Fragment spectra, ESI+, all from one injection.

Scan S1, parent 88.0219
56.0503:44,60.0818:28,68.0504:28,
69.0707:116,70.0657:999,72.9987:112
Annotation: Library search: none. No confident formula. It comes off at 528 s. Energy setting: 30.

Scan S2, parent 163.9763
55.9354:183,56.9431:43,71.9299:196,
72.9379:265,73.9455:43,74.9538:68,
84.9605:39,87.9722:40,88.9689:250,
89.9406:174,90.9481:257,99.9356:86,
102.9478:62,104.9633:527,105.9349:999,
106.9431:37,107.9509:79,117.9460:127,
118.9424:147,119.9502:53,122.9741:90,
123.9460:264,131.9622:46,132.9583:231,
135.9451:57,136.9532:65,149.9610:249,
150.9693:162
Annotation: Likely inorganic or metal-containing ion. It comes off at 529 s. Energy setting: 30.

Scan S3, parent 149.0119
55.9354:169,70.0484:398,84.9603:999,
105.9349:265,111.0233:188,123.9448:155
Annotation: Likely inorganic or metal-containing ion. It comes off at 529 s. Energy setting: 30.

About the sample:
Sample origin: Homo sapiens
MS platform: Agilent 6545 QTOF
This injection: genotype: control (empty vector); extract: 80% methanol; strain: MDA-MB-231; material: breast cancer cells; chromatography: Reversed phase; Agilent InfityLab Poroshell 120 SB-C18 (100 x 2.1mm, 2.7um)
Data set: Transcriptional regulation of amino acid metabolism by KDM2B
